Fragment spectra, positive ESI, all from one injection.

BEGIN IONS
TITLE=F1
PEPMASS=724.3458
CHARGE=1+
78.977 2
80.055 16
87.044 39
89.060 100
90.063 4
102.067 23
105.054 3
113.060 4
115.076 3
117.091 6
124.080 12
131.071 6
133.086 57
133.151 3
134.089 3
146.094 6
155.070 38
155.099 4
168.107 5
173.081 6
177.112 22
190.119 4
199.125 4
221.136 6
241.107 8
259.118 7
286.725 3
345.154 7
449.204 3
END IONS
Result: Low-mass fragments fit 155.070 C8H11O3+, 131.071 C6H11O3+, 117.091 C6H13O2+, 89.060 C4H9O2+, 87.044 C4H7O2+. Often a marker: 89.060 (polyethylene glycol unit); isomers are possible. Elutes at 328 s.

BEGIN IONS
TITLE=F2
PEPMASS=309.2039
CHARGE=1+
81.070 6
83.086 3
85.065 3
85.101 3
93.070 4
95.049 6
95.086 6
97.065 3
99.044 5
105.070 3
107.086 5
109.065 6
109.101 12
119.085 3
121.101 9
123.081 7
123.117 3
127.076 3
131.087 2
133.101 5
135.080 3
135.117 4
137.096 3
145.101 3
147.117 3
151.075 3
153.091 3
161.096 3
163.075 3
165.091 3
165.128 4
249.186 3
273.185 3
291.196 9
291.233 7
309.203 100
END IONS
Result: Low-mass fragments fit 135.117 C10H15+, 127.076 C7H11O2+, 123.117 C9H15+, 119.085 C9H11+, 109.101 C8H13+, 109.065 C7H9O+, 107.086 C8H11+, 105.070 C8H9+, 99.044 C5H7O2+, 97.065 C6H9O+, 95.086 C7H11+, 95.049 C6H7O+, 93.070 C7H9+, 85.101 C6H13+, 85.065 C5H9O+, 83.086 C6H11+, 81.070 C6H9+. Elutes at 328 s.

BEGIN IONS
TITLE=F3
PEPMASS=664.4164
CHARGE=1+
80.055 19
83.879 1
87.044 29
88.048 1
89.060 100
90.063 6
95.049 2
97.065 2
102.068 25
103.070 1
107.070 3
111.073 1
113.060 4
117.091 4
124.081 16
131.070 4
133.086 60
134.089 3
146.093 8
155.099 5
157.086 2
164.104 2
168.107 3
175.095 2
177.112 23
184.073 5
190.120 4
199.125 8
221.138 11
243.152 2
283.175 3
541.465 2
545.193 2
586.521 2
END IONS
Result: Low-mass fragments fit 89.060 C4H9O2+, 87.044 C4H7O2+. Often a marker: 89.060 (polyethylene glycol unit); isomers are possible. Elutes at 329 s.

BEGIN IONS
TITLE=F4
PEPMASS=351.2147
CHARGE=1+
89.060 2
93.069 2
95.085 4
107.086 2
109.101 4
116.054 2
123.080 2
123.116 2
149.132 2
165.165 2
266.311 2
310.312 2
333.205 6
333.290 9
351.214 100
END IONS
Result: Mass differences fit H2O to 333.205. Low-mass fragments fit 149.132 C11H17+, 123.116 C9H15+, 123.080 C8H11O+, 109.101 C8H13+, 107.086 C8H11+, 95.085 C7H11+, 93.069 C7H9+, 89.060 C4H9O2+. Often a marker: 89.060 (polyethylene glycol unit); isomers are possible. Elutes at 329 s.

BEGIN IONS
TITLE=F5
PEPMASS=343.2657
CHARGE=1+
77.006 24 C2H5OS+
81.070 28 C6H9+
83.086 11 C6H11+
95.016 100 C2H7O2S+
95.086 31 C7H11+
97.101 10 C7H13+
109.101 17 C8H13+
111.117 4
113.026 2
117.037 3
118.032 6
121.031 3
121.101 3
123.117 9 C9H15+
131.052 3
135.048 2
137.132 3
159.084 3
163.076 4
173.099 3
209.116 3
210.120 3
237.112 2
238.116 3
240.233 5
247.241 6 C18H31+
259.173 3
273.187 3
287.204 5 C16H31O2S+
307.245 5 C20H35S+
308.195 3
308.295 6
312.188 3
325.256 72 C20H37OS+
326.306 5
343.267 14 precursor
END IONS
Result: C20H39O2S+; most likely C20H38O2S as [M+H]+. No structure assigned. Confidence 0.75. Elutes at 330 s.
Candidates for C20H38O2S [M+H]+, with the chance of each: CCCCCC=CCC=CCCCCCCCCS(=O)CCO (in silico) (18%) | other (82%)

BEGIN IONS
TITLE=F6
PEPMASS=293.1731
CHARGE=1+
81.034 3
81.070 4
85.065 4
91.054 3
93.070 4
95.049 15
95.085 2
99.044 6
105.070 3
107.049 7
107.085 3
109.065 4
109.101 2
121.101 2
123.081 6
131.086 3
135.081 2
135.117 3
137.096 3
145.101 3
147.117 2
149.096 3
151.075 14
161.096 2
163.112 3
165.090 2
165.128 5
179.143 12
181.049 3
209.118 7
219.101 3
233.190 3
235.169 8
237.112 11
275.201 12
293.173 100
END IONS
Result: Low-mass fragments fit 165.128 C11H17O+, 149.096 C10H13O+, 147.117 C11H15+, 145.101 C11H13+, 137.096 C9H13O+, 135.117 C10H15+, 135.081 C9H11O+, 123.081 C8H11O+, 121.101 C9H13+, 109.101 C8H13+, 109.065 C7H9O+, 107.085 C8H11+, 105.070 C8H9+, 99.044 C5H7O2+, 95.085 C7H11+, 95.049 C6H7O+, 93.070 C7H9+, 91.054 C7H7+, 85.065 C5H9O+, 81.070 C6H9+, 81.034 C5H5O+. Often a marker: 91.054 (benzyl or tropylium); isomers are possible. Elutes at 331 s.

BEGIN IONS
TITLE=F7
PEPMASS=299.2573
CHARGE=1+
81.070 64 C6H9+
83.086 89 C6H11+
93.070 25 C7H9+
95.086 67 C7H11+
97.065 15 C6H9O+
97.101 100 C7H13+
99.081 14 C6H11O+
105.070 21 C8H9+
107.085 33 C8H11+
109.101 58 C8H13+
111.081 14 C7H11O+
111.117 59 C8H15+
119.086 26 C9H11+
121.101 37 C9H13+
123.117 31 C9H15+
125.096 15 C8H13O+
125.132 13 C9H17+
133.101 32
135.117 34 C10H15+
137.132 20 C10H17+
145.101 36 C11H13+
147.117 38 C11H15+
149.132 26 C11H17+
151.112 12 C10H15O+
161.133 23 C12H17+
163.148 20 C12H19+
165.128 20
175.148 21
179.143 20
193.158 15
245.226 47 C18H29+
263.202 15
263.237 45 C18H31O+
268.264 22
281.211 16
282.278 20
END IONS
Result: C18H35O3+; most likely C18H34O3 as [M+H]+. No structure assigned. Confidence 0.79. Elutes at 331 s.
Candidates for C18H34O3 [M+H]+, with the chance of each: FA 18:1+1O, CCCCCCCCC1OC1CCCCCCCC(=O)O (30%) | 10-Oxooctadecanoic acid, CCCCCCCCC(=O)CCCCCCCCC(=O)O (5%) | 12-Oxooctadecanoic acid, CCCCCCC(=O)CCCCCCCCCCC(=O)O (4%) | other (61%)

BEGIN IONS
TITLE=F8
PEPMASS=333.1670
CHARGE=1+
79.054 3 C6H7+
81.070 6 C6H9+
85.065 4 C5H9O+
93.070 6 C7H9+
95.085 7 C7H11+
98.984 39
100.988 3
105.069 2 C8H9+
107.086 5 C8H11+
109.101 5 C8H13+
111.080 2 C7H11O+
111.117 2 C8H15+
121.101 4 C9H13+
123.080 2 C8H11O+
123.117 3 C9H15+
125.096 2 C8H13O+
133.101 4
135.116 4 C10H15+
139.111 2 C9H15O+
145.101 2 C11H13+
147.117 2 C11H15+
149.133 2 C11H17+
149.973 2
150.063 3
159.117 4 C12H15+
161.132 6 C12H17+
176.989 8
213.120 2
222.987 2
248.900 2
277.104 3 C13H18NaO5+
280.235 5
287.200 3
315.192 3
315.268 2
333.166 100 precursor
END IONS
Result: Best ion formula, uncertain: C17H26NaO5+. Confidence 0.83. Elutes at 332 s.

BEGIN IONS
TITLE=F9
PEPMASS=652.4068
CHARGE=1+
77.063 1
80.055 12
87.044 34 C4H7O2+
89.060 100 C4H9O2+
90.063 4
102.068 14
107.070 2
113.060 3
117.091 6 C6H13O2+
124.081 14
131.070 5 C6H11O3+
133.086 61
134.089 3
146.094 4
155.099 5
168.107 4
175.097 3
177.112 24 C8H17O4+
199.125 3
212.132 2
221.038 2
221.139 8 C10H21O5+
243.153 2
283.176 3
549.898 2
END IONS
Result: [M+NH4]+ of C28H58O15; probably HO-PEG14-OH, OCCOCCOCCOCCOCCOCCOCCOCCOCCOCCOCCOCCOCCOCCO or a near isomer. Confidence 0.79. Elutes at 334 s.
Candidates for C28H58O15 [M+NH4]+, with the chance of each: HO-PEG14-OH, OCCOCCOCCOCCOCCOCCOCCOCCOCCOCCOCCOCCOCCOCCO (41%) | other (59%)

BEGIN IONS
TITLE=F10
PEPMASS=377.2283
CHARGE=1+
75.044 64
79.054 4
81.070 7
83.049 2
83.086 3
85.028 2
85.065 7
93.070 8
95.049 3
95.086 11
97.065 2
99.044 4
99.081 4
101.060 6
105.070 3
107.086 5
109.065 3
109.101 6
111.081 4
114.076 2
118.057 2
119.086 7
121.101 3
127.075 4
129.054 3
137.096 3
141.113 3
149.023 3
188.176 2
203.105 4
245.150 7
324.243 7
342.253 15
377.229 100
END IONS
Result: Low-mass fragments fit 141.113 C6H13N4+, 137.096 C9H13O+, 127.075 C7H11O2+, 119.086 C9H11+, 111.081 C7H11O+, 109.101 C8H13+, 107.086 C8H11+, 105.070 C8H9+, 101.060 C5H9O2+, 99.081 C6H11O+, 99.044 C5H7O2+, 95.086 C7H11+, 93.070 C7H9+, 85.065 C5H9O+, 81.070 C6H9+, 79.054 C6H7+, 75.044 C3H7O2+. Formula candidates: C17H33N2O7+ (score 0.34, explains 84%). Elutes at 335 s.

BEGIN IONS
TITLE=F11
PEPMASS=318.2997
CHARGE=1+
81.070 5 C6H9+
83.086 3 C6H11+
85.029 4 C4H5O2+
86.060 2 C4H8NO+
88.076 6 C4H10NO+
91.054 1
93.070 1
94.937 1
95.086 5 C7H11+
97.102 2 C7H13+
99.044 1
107.086 1
109.101 3 C8H13+
111.080 1
111.117 1 C8H15+
113.060 34 C6H9O2+
115.038 1
118.086 3 C5H12NO2+
121.101 1
122.081 5 C4H12NO3+
123.117 1 C9H15+
125.096 1
134.073 1
135.116 2 C10H15+
137.096 1
139.039 2
141.091 1
147.116 1
177.091 1
246.230 1
270.279 29 C17H36NO+
277.141 1
277.176 2
283.190 1
300.290 4 C18H38NO2+
318.301 100 precursor
END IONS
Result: Best ion formula, uncertain: C18H40NO3+. Confidence 0.86. Elutes at 335 s.

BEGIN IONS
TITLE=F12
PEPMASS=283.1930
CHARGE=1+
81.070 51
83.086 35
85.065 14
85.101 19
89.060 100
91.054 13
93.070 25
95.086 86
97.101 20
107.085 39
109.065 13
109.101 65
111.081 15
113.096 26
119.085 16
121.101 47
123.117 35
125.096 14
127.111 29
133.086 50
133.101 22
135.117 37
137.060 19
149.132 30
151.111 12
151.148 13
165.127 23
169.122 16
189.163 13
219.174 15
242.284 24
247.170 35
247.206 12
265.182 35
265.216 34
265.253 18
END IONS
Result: Mass differences fit H2O to 265.182. Low-mass fragments fit 151.148 C11H19+, 149.132 C11H17+, 135.117 C10H15+, 123.117 C9H15+, 121.101 C9H13+, 119.085 C9H11+, 109.101 C8H13+, 107.085 C8H11+, 97.101 C7H13+, 95.086 C7H11+, 93.070 C7H9+, 91.054 C7H7+, 85.101 C6H13+, 83.086 C6H11+, 81.070 C6H9+. Elutes at 336 s.

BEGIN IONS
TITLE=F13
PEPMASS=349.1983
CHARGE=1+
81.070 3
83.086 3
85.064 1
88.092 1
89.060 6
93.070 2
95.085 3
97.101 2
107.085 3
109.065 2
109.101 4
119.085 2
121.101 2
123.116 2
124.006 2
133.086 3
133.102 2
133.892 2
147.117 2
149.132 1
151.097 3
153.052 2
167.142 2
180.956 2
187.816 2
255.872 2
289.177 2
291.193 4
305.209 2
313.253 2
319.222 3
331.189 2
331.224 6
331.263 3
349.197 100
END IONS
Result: Mass differences fit CO2 to 305.209, C2H4O2 to 289.177. Low-mass fragments fit 149.132 C11H17+, 147.117 C11H15+, 123.116 C9H15+, 121.101 C9H13+, 119.085 C9H11+, 109.101 C8H13+, 109.065 C7H9O+, 107.085 C8H11+, 97.101 C7H13+, 95.085 C7H11+, 93.070 C7H9+, 89.060 C4H9O2+, 83.086 C6H11+, 81.070 C6H9+. Often a marker: 89.060 (polyethylene glycol unit); isomers are possible. Elutes at 337 s.

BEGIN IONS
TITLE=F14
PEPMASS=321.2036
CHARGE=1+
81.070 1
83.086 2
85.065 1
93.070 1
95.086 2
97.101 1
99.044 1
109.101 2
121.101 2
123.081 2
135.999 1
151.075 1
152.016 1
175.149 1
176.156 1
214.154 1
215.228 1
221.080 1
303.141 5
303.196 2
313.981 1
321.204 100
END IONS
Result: Low-mass fragments fit 123.081 C8H11O+, 121.101 C9H13+, 109.101 C8H13+, 97.101 C7H13+, 95.086 C7H11+, 93.070 C7H9+, 83.086 C6H11+, 81.070 C6H9+. Elutes at 337 s.

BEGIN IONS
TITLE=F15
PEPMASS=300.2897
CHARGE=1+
81.070 2
83.086 1
86.060 5 C4H8NO+
87.044 1
89.060 18
93.070 1
95.085 2
100.076 13 C5H10NO+
100.112 2
101.115 2
103.039 39
109.101 2
133.086 11
161.133 1
177.112 4
240.269 1
252.269 1
264.268 1
265.216 2
282.279 100 C18H36NO+
283.174 10
300.290 26 precursor
END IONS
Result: A weak lead: SPB 18:1;O2, C18H37NO2, [M+H]+. Confidence 0.54. Elutes at 338 s.

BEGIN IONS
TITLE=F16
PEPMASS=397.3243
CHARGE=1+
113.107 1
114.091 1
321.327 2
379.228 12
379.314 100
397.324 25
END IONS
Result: Mass differences fit H2O to 379.314. Formula candidates: C23H45N2OS+ (score 0.34, explains 80%). Elutes at 338 s.

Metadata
Acquired on: Q Exactive
Study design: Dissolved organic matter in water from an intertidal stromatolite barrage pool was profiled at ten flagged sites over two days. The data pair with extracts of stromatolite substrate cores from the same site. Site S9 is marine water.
Run type: blank
Method: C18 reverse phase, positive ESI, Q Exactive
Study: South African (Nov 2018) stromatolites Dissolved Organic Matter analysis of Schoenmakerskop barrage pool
